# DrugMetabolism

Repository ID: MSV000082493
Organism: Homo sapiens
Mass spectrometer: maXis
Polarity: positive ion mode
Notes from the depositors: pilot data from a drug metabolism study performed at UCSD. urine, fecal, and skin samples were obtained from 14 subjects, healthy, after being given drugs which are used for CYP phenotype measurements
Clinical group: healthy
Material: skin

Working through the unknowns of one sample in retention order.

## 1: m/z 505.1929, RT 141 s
103.0363[25] 127.0343[74] 145.0476[100][C6H9O4+] 163.0567[64] 181.0840[26][C10H13O3+] 187.0578[21][C8H11O5+] 199.0955[46][C10H15O4+] 203.1389[17] 223.0956[53][C12H15O4+] 247.0876[27] 265.1020[32][C21H13+] 289.1058[39] 307.1151[73][C16H19O6+ loss of C6H14O7] 308.1145[17]
Assignment: Ion formula probably C22H33O13+. This scan alone may not settle the call.

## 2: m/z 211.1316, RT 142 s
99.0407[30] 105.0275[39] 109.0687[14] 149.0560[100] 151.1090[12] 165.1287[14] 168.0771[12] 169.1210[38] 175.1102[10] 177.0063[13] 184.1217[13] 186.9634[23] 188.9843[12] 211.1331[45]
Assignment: Ion formula C12H19O3+; adduct and structure open. This scan alone may not settle the call. Much of the strong signal is not assigned to this ion.

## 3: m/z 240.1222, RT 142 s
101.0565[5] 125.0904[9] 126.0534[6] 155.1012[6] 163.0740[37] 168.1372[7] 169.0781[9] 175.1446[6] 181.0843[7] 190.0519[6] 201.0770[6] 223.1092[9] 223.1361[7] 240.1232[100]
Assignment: Candidate ion formulas, none certain: C12H18NO4+ 0.16. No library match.

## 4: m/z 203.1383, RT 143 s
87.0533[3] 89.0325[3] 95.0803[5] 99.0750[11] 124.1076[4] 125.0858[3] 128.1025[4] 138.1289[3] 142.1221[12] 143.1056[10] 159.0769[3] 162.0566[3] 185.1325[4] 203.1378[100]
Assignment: Ion formula probably C9H19N2O3+. This scan alone may not settle the call.

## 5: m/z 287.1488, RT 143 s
149.0605[12][C9H9O2+ loss of C5H14O4] 163.0721[33] 167.0692[100][C9H11O3+ loss of C5H12O3] 181.0849[12][C10H13O3+ loss of C4H10O3] 195.0998[27][C11H15O3+ loss of C3H8O3] 196.0936[13] 211.0970[18][C11H15O4+ loss of C3H8O2] 212.1008[11] 213.1104[75][C11H17O4+ loss of C3H6O2] 214.1159[36] 231.0431[11] 236.8537[10] 238.0223[14] 241.0513[11]
Assignment: Tentatively COc1cc(CCCO)cc(OC)c1OC(CO)CO (C14H22O6, [M+H]+). This scan alone may not settle the call.
Chance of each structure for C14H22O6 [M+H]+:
62% COc1cc(CCCO)cc(OC)c1OC(CO)CO
38% other

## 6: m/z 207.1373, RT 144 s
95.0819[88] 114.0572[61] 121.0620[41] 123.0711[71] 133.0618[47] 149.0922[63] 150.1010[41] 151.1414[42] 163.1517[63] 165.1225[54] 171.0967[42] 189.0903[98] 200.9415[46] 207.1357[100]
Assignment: Ion formula C13H19O2+; adduct and structure open. This scan alone may not settle the call. Much of the strong signal is not assigned to this ion.

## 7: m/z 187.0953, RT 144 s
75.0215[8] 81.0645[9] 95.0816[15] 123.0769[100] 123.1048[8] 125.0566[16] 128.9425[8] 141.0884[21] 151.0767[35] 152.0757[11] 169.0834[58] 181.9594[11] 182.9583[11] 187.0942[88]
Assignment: Ion formula C9H15O4+; adduct and structure open. This scan alone may not settle the call.

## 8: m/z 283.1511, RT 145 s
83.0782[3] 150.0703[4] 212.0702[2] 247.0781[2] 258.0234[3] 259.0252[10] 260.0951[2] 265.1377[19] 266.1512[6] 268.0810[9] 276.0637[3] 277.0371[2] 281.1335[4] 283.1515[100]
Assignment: Ion formula probably C15H23O5+. This scan alone may not settle the call.

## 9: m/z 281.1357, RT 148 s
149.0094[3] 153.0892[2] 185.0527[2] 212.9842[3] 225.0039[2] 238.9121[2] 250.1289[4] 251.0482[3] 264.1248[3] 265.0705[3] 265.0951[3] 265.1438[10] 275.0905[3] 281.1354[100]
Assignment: Ion formula probably C15H21O5+. This scan alone may not settle the call.

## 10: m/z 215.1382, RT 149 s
85.0353[3] 95.0776[2] 100.0718[2] 103.0344[2] 137.0836[4] 154.1222[23][C9H16NO+ loss of CH3NO2] 155.1061[21][C9H15O2+ loss of CH4N2O] 157.0507[2] 172.1311[30][C9H18NO2+ loss of HNCO] 175.0875[2] 180.1382[2] 185.0626[2] 197.1323[4] 215.1388[100][precursor]
Assignment: Ion C10H19N2O3+, likely [M+H]+ of C10H18N2O3; structure open. This scan alone may not settle the call.
Chance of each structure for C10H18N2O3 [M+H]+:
25% Dethiobiotin, CC1NC(=O)NC1CCCCCC(=O)O
75% other

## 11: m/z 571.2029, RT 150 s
181.0478[100][C9H9O4+] 182.0486[10] 199.0622[20] 223.0977[10][C12H15O4+] 229.1072[18][C11H17O5+] 233.0771[14] 253.1079[9][C13H17O5+] 321.1305[10][C17H21O6+] 337.1059[19] 337.1266[17][C17H21O7+] 343.1039[42][C15H19O9+] 365.1325[17] 366.1455[12] 571.1979[10][precursor]
Assignment: Ion C26H35O14+, likely [M+H]+ of C26H34O14; structure open. Likely class: Tannins. This scan alone may not settle the call.

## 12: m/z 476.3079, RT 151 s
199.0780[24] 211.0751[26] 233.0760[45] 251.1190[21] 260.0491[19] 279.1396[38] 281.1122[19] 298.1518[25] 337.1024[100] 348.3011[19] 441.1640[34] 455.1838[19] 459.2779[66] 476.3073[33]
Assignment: Ion formula probably C20H46NO11+. This scan alone may not settle the call. Much of the strong signal is not assigned to this ion.

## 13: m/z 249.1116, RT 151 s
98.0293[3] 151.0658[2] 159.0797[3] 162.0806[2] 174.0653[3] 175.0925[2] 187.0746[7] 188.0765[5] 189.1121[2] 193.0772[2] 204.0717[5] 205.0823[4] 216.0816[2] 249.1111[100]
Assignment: Ion formula probably C14H17O4+.

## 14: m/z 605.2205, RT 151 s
163.0786[3] 250.1210[3] 289.0995[3] 337.1089[8] 341.0386[3] 365.1373[6] 369.1927[3][C19H29O7+] 424.1114[3] 445.1822[4] 461.5502[4] 462.1361[3] 559.6413[3] 602.7194[4] 605.2197[100][precursor]
Assignment: Ion formula probably C28H38NaO13+.

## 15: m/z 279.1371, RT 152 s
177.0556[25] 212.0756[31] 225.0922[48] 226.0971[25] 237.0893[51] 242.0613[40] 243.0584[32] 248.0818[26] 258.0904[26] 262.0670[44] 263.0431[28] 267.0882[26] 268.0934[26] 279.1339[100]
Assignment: Ion formula C19H19O2+; adduct and structure open. This scan alone may not settle the call.

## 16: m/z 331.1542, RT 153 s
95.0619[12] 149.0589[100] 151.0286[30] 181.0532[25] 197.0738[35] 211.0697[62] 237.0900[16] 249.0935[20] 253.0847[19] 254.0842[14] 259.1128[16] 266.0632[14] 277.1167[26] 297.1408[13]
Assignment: Ion formula probably C19H23O5+. Much of the strong signal is not assigned to this ion.

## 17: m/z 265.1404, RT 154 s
105.0271[9] 133.0963[3] 141.0905[3][C8H13O2+ loss of C7H8O2] 143.1033[3] 149.0561[4] 164.0443[3] 176.0960[4] 194.0579[4] 206.0613[4] 207.0992[59][C12H15O3+ loss of C3H6O] 236.0705[5] 249.1137[9][C14H17O4+ loss of CH4] 257.0759[10] 265.1400[100][precursor]
Assignment: Ion formula probably C15H21O4+. This scan alone may not settle the call.
Chance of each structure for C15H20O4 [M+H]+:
15% Michelenolide, C=C1C(=O)OC2C1CCC1(C)OC1CCC1(C)OC21
5% 11,13-Dehydroeriolin, C=C1C(=O)OC2CC3(C)OC3CCC3(C)OC3CC12
80% other

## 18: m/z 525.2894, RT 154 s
178.0202[4] 181.0486[15][C9H9O4+] 189.0892[5] 219.1001[7] 225.0710[4] 265.1395[9] 267.1565[12] 268.0739[7] 269.1604[4][C11H25O7+] 283.1483[11] 337.1098[11][C11H22NaO10+ loss of C11H24O2] 338.1070[4] 359.1337[4] 525.2882[100][precursor]
Assignment: Tentatively undecaethylene glycol, OCCOCCOCCOCCOCCOCCOCCOCCOCCOCCOCCO (C22H46O12, [M+Na]+). This ion alone may not settle the call.

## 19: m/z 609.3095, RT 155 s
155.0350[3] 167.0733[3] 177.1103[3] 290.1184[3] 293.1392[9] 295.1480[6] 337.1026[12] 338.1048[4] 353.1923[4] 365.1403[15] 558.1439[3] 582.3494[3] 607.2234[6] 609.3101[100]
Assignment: Ion formula probably C26H50NaO14+. This ion alone may not settle the call.

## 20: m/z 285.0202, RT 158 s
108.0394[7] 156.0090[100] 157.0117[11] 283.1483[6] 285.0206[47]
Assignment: Tentatively Sulfaclozine, Nc1ccc(S(=O)(=O)Nc2cncc(Cl)n2)cc1 (C10H9ClN4O2S, [M+H]+). Likely class: Benzene and substituted derivatives. This scan alone may not settle the call.
Chance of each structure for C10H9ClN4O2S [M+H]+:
52% Sulfaclozine, Nc1ccc(S(=O)(=O)Nc2cncc(Cl)n2)cc1
22% Sulfachloropyridazine, Nc1ccc(S(=O)(=O)Nc2ccc(Cl)nn2)cc1
26% other

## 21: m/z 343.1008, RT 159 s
105.0312[10] 145.0479[5][C6H9O4+ loss of C9H10O5] 163.0744[34][C10H11O2+ loss of C5H8O7] 164.0786[10] 181.0486[100][C9H9O4+ loss of C6H10O5] 181.0876[5] 182.0508[16] 199.0565[11] 249.0791[6] 325.0496[5] 325.0880[17][C15H17O8+ loss of H2O] 341.1895[14] 341.2630[5] 343.0957[18]
Assignment: Ion formula C15H19O9+; adduct and structure open. This scan alone may not settle the call.
Chance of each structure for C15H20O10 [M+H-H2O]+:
27% COc1cc(C(=O)OCC2OC(O)C(O)C(O)C2O)cc(OC)c1O
6% Benzoic acid + 1O, 2MeO, O-Hex, COc1cc(C(=O)OC2OC(CO)C(O)C(O)C2O)cc(OC)c1O
67% other

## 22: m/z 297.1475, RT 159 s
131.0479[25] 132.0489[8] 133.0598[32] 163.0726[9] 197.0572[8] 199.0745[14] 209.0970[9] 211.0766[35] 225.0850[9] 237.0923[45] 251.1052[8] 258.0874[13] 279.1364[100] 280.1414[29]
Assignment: Mass differences fit H2O to 279.1364. Candidate ion formulas, none certain: C19H21O3+ 0.88; C14H22ClN4O+ 0.09. If C19H21O3+: fragments: 279.1364 C19H19O2+, 251.1052 C17H15O2+, 237.0923 C16H13O2+, 211.0766 C14H11O2+, 209.0970 C15H13O+, 199.0745 C13H11O2+, 197.0572 C13H9O2+, 131.0479 C9H7O+. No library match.

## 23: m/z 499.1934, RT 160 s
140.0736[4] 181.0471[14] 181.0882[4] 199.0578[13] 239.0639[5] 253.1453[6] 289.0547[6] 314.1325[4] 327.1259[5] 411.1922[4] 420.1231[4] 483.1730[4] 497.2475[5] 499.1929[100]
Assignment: Ion formula C25H32NaO9+; adduct and structure open. This ion alone may not settle the call.

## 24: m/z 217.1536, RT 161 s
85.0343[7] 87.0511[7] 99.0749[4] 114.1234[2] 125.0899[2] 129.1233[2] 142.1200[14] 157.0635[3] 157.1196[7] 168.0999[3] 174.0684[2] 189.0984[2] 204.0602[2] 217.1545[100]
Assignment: Ion C10H21N2O3+, likely [M+H]+ of C10H20N2O3; structure open.

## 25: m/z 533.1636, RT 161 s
137.0530[8] 177.0366[8][C4H10NaO6+] 181.0481[12] 211.1659[10] 217.1541[72][C13H22NaO+] 267.1469[12] 307.1461[14] 308.1522[8] 323.1505[21][C17H23O6+] 337.1100[20] 338.1069[9] 416.0324[9] 449.0560[11] 533.1603[100][precursor]
Assignment: Ion formula probably C24H30NaO12+. This ion alone may not settle the call.

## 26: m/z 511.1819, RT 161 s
155.0663[10] 181.0468[100][C9H9O4+] 182.0480[16] 199.0580[7][C9H11O5+] 219.1031[14] 220.1044[8] 235.0944[9][C13H15O4+] 267.1589[59][C15H23O4+] 268.1580[14] 311.1415[7][C23H19O+] 343.1032[28][C15H19O9+ loss of C9H12O3] 344.1042[7] 345.1238[8] 509.2598[38]
Assignment: Ion C24H31O12+, likely [M+H]+ of C24H30O12; structure open. This scan alone may not settle the call.

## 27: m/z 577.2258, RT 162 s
267.1562[10] 337.1022[4][C18H18NaO5+] 338.1112[1] 365.1371[1] 433.1622[1] 442.1784[1] 479.1641[1] 508.1960[1] 508.6986[1] 574.2191[3] 574.7216[3] 575.2175[1] 575.7193[1] 577.2255[100][precursor]
Assignment: Ion C27H38NaO12+, likely [M+Na]+ of C27H38O12; structure open. Likely class: Lignan glycosides. This ion alone may not settle the call.

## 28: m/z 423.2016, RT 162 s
161.0580[4][C10H9O2+] 163.0719[10] 167.0680[100][C9H11O3+] 168.0722[7] 181.0835[5][C10H13O3+] 193.0844[21][C11H13O3+] 233.1164[5][C14H17O3+ loss of C8H14O5] 237.1101[4][C13H17O4+ loss of C9H14O4] 355.1544[17][C21H23O5+ loss of CH8O3] 387.1802[13][C22H27O6+ loss of 2 H2O] 405.1893[9][C22H29O7+ loss of H2O]
Assignment: Tentatively 5,5'-Dimethoxysecoisolariciresinol, COc1cc(CC(CO)C(CO)Cc2cc(OC)c(O)c(OC)c2)cc(OC)c1O (C22H30O8, [M+H]+). Likely class: Dibenzylbutane lignans.
Chance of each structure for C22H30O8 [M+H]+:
58% 5,5'-Dimethoxysecoisolariciresinol, COc1cc(CC(CO)C(CO)Cc2cc(OC)c(O)c(OC)c2)cc(OC)c1O
42% other

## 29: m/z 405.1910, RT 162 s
161.0553[7] 163.0753[14][C10H11O2+] 167.0680[100][C9H11O3+] 168.0719[6] 181.0848[7][C10H13O3+] 193.0813[18] 219.0993[6][C13H15O3+ loss of C9H14O4] 233.1166[7][C14H17O3+ loss of C8H12O4] 323.1302[11] 355.1543[30][C21H23O5+ loss of CH6O2] 378.1605[6] 387.1790[19][C22H27O6+ loss of H2O] 388.1826[6] 405.1898[19][precursor]
Assignment: Ion C22H29O7+, likely [M+H]+ of C22H28O7; structure open.
Chance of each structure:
8% 5,5'-Dimethoxysecoisolariciresinol, COc1cc(CC(CO)C(CO)Cc2cc(OC)c(O)c(OC)c2)cc(OC)c1O as [M+H-H2O]+
7% COc1cc(CC2COCC2Cc2cc(OC)c(O)c(OC)c2)cc(OC)c1O as [M+H]+ (in silico)
4% COc1cc(CCC(=O)CC(O)CCc2cc(OC)c(O)c(OC)c2)ccc1O as [M+H]+
4% COc1cc(CCC2CC(O)CC(c3cc(OC)c(O)c(OC)c3)O2)ccc1O as [M+H]+
77% other
